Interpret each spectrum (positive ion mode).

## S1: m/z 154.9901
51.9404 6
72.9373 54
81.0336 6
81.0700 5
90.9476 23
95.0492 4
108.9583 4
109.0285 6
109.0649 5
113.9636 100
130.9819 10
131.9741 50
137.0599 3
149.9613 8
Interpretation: Likely inorganic or metal-containing ion. (p = 0.80). Eluted at 0.5 min.

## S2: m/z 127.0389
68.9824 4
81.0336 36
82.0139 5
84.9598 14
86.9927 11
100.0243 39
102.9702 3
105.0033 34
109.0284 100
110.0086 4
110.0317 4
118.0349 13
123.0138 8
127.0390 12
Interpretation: Ion formula probably C6H7O3+. (p = 0.86). Eluted at 0.2 min.
Peak formulas, by exact mass: 127.0390 precursor; 109.0284 C6H5O2+; 81.0336 C5H5O+

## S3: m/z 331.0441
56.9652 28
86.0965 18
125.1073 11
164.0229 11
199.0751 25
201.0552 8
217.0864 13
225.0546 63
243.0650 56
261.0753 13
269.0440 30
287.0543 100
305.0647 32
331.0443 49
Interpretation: Neutral losses: CO2 to 287.0543. Fragments with one fitting formula: 125.1073 C7H13N2+, 86.0965 C5H12N+. Eluted at 0.5 min.

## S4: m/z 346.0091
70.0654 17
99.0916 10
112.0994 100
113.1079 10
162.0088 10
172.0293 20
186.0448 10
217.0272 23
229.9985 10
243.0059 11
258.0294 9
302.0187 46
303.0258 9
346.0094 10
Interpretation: Neutral losses: CO2 to 302.0187. Fragments with one fitting formula: 113.1079 C6H13N2+, 99.0916 C5H11N2+, 70.0654 C4H8N+. Eluted at 0.5 min.

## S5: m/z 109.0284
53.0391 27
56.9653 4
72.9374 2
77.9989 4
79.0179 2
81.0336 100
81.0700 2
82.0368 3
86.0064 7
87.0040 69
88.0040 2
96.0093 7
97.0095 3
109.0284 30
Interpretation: Ion formula C6H5O2+; adduct and structure open. (p = 0.96). Eluted at 0.4 min.
Peak formulas, by exact mass: 109.0284 precursor; 81.0336 C5H5O+; 53.0391 C4H5+
Possible structures (probability): 5-Hydroxymethyl-2-furancarboxaldehyde, O=Cc1ccc(CO)o1 as [M+H-H2O]+ 30%; 1,4-benzoquinone, O=C1C=CC(=O)C=C1 as [M+H]+ 10%; 1,2-Benzoquinone, O=C1C=CC=CC1=O as [M+H]+ 6%; other 54%

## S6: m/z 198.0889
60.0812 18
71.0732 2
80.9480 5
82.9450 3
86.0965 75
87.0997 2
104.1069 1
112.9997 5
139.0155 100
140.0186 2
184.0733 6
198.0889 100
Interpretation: Ion formula C6H17NO4P+; adduct and structure open. (p = 1.00). Eluted at 0.3 min.
Peak formulas, by exact mass: 198.0889 precursor; 184.0733 C5H15NO4P+; 139.0155 C3H8O4P+; 112.9997 CH6O4P+; 86.0965 C5H12N+; 60.0812 C3H10N+
Possible structures for C6H16NO4P [M+H]+ (probability): 2-[hydroxy(methoxy)phosphoryl]oxyethyl-trimethylazanium, COP(=O)([O-])OCC[N+](C)(C)C 30%; other 70%

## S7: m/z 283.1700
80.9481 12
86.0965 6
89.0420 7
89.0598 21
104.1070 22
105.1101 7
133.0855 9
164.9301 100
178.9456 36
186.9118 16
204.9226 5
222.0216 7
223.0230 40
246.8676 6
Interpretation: Fragments with one fitting formula: 104.1070 C5H14NO+, 89.0598 C4H9O2+, 86.0965 C5H12N+. Eluted at 0.2 min.

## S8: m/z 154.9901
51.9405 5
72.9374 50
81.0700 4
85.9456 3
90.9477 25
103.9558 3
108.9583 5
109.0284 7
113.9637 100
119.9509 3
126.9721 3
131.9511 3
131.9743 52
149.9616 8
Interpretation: Likely inorganic or metal-containing ion. (p = 0.80). Eluted at 0.2 min.

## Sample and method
Source given for the study: environmental samples
Mass spectrometer: Q Exactive
Preparation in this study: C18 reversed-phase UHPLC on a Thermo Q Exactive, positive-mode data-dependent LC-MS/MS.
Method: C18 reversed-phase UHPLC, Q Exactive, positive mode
Data set: EMP 500 Metabolomics
Accession: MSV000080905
